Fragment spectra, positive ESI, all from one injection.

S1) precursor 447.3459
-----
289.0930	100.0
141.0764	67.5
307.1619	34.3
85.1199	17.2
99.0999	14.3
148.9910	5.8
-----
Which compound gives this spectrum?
Tentative composition C28H47O4+. A better scan would help confirm this. Some main peaks are unassigned, so the spectrum may be mixed. Retention 3228 s.

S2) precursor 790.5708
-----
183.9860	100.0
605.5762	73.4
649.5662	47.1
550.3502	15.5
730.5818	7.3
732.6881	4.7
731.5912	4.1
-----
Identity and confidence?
Tentative composition C44H82NNaO7P+. This ion alone may not settle the call. Retention 3228 s.

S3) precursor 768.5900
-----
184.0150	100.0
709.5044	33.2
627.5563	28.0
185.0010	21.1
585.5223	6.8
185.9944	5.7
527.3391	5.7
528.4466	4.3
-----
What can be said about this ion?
A weak lead: PC 36:2, C44H84NO8P, [M+H-H2O]+. A better scan would help confirm this. Retention 3235 s.
Peak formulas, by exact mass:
  184.0150 C7H7NO3P+
  185.9944 C6H5NO4P+
  585.5223 C39H69O3+

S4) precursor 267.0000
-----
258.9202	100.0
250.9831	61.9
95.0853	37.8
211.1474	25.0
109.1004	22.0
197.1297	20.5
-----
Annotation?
Unknown. Retention 3235 s.

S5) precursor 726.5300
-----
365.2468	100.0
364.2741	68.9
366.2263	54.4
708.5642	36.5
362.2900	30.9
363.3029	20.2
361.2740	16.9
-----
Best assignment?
Formula candidates: C44H72NO7+, score 0.66. Top candidate: [M+H]+ of C44H71NO7. If C44H72NO7+: main product ions: 366.2263 C20H32NO5+, 365.2468 C25H33O2+, 363.3029 C27H39+, 362.2900 C19H40NO5+, 361.2740 C23H37O3+. Retention 3238 s.

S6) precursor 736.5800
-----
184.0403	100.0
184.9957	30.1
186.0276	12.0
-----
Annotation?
Tentative composition C40H83NO8P+. A better scan would help confirm this. Retention 3242 s.

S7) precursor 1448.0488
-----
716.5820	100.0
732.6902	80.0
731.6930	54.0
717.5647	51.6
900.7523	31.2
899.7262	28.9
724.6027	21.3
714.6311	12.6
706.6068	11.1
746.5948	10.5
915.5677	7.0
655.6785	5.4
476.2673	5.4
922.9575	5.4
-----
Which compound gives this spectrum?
Tentative composition C82H149N2O14P2+. This ion alone may not settle the call. Some main peaks are unassigned, so the spectrum may be mixed. Retention 3245 s.

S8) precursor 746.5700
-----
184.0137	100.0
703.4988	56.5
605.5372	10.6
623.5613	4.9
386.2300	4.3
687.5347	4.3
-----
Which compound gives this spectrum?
Tentative composition C41H81NO8P+. Retention 3258 s.
Peak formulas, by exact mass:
  386.2300 C16H37NO7P+
  623.5613 C39H75O5+
  687.5347 C39H76O7P+ loss of C2H5NO

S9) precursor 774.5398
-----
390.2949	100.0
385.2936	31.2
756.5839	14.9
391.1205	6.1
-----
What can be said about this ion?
Tentative composition C45H77NO7P+. A better scan would help confirm this. Retention 3271 s.

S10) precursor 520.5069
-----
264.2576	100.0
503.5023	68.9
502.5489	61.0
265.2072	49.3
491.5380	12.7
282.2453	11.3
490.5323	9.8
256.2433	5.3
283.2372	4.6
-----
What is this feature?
The ion is C34H66NO2+. A better scan would help confirm this. Some main peaks are unassigned, so the spectrum may be mixed. Retention 3271 s.

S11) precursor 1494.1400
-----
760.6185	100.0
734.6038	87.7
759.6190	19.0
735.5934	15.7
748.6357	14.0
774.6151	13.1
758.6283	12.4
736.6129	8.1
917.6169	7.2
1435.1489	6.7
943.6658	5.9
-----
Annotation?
Tentative composition C80H164N2NaO16P2+. This ion alone may not settle the call. Some main peaks are unassigned, so the spectrum may be mixed. Retention 3276 s.

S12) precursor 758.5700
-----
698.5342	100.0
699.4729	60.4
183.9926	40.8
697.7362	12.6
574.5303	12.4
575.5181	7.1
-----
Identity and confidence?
The ion is C42H81NO8P+. A better scan would help confirm this. Some main peaks are unassigned, so the spectrum may be mixed. Retention 3278 s.

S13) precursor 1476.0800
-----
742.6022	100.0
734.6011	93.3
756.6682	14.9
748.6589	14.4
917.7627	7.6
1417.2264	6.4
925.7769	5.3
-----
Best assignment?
Tentative composition C84H153N2O14P2+. This ion alone may not settle the call. Some main peaks are unassigned, so the spectrum may be mixed. Retention 3281 s.

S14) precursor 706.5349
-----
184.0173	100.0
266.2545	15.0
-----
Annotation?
Tentative composition C38H77NO8P+. A better scan would help confirm this. Retention 3290 s.

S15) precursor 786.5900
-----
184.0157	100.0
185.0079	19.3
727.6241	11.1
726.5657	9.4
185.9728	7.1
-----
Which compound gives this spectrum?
A weak lead: PC 36:3, C44H82NO8P, [M+H]+. The selected precursor is its M+2 isotope peak. Retention 3291 s.

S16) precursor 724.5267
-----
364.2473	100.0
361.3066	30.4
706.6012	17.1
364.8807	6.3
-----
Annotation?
Likely the lipid PE 36:3 (C41H76NO8P, [M+H-H2O]+). A better scan would help confirm this. Retention 3296 s.
Peak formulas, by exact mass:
  364.2473 C21H34NO4+

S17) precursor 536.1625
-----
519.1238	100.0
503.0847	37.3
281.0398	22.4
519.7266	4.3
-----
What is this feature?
Reads as siloxane background ion. A better scan would help confirm this. Retention 3300 s.

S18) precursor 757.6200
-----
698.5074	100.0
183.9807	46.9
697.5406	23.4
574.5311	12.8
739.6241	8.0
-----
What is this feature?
The ion is C43H86N2O6P+. A better scan would help confirm this. Some main peaks are unassigned, so the spectrum may be mixed. Retention 3309 s.

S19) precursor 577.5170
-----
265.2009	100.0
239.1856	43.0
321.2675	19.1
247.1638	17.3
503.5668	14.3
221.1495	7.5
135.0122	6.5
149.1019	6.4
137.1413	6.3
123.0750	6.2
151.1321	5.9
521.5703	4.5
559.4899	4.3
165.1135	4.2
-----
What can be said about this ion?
The ion is C37H69O4+. A better scan would help confirm this. Retention 3312 s.

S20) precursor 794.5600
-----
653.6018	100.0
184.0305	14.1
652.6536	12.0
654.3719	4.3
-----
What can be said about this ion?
The ion is C45H79NO8P+. The selected precursor is its M+2 isotope peak. Retention 3333 s.

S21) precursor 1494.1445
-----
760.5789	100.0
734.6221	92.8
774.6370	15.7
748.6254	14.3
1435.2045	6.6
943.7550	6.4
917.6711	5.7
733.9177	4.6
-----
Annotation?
Tentative composition C80H164N2NaO16P2+. This ion alone may not settle the call. Some main peaks are unassigned, so the spectrum may be mixed. Retention 3337 s.

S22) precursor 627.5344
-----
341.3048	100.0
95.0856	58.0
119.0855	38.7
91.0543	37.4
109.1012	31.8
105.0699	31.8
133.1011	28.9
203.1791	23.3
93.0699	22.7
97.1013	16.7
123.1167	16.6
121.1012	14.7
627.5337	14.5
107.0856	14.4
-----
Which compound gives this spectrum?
Tentative composition C41H71O4+. Retention 3340 s.
Peak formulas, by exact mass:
  91.0543 C7H7+
  93.0699 C7H9+
  95.0856 C7H11+
  97.1013 C7H13+
  105.0699 C8H9+
  107.0856 C8H11+
  109.1012 C8H13+
  119.0855 C9H11+
  121.1012 C9H13+
  123.1167 C9H15+
  133.1011 C10H13+
  203.1791 C15H23+
  341.3048 C21H41O3+
  627.5337 precursor

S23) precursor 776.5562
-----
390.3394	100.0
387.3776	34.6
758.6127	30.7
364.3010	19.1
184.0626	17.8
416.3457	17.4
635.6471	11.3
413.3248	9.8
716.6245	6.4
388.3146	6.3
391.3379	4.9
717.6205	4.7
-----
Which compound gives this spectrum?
The ion is C45H79NO7P+. Likely class: Glycerophospholipids. A better scan would help confirm this. Retention 3350 s.
Peak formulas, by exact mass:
  364.3010 C26H38N+
  391.3379 C29H43+

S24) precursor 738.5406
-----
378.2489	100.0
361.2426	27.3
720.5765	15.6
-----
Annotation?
Tentative composition C42H77NO7P+. A better scan would help confirm this. Retention 3368 s.

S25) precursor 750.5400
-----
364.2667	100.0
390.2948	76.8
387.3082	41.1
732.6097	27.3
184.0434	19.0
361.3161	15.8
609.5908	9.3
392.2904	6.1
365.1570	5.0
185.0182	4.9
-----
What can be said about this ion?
Tentative composition C43H77NO7P+. A better scan would help confirm this. Retention 3378 s.

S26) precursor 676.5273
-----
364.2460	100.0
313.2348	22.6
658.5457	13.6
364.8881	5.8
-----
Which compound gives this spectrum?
Tentative composition C37H75NO7P+. A better scan would help confirm this. Retention 3396 s.

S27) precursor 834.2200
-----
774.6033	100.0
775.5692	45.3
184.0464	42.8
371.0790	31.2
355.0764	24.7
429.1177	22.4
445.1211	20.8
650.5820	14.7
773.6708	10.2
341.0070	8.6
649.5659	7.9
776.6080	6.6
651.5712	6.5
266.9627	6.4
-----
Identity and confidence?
Reads as siloxane background ion. A better scan would help confirm this. Retention 3400 s.

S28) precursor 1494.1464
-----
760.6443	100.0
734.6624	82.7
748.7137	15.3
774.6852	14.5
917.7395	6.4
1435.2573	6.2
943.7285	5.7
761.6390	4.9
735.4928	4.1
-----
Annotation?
Tentative composition C80H164N2NaO16P2+. This ion alone may not settle the call. Some main peaks are unassigned, so the spectrum may be mixed. Retention 3400 s.

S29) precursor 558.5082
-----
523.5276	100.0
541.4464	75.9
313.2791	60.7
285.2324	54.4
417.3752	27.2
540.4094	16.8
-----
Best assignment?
Tentative composition C33H68NO5+. Some main peaks are unassigned, so the spectrum may be mixed. Retention 3414 s.

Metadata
Sample origin: Mus musculus
MS platform: LTQ Orbitrap Velos
This injection: method: lipidomics LC-MS/MS positive mode, LTQ Orbitrap Velos; material: lung; time: 2 days
Project: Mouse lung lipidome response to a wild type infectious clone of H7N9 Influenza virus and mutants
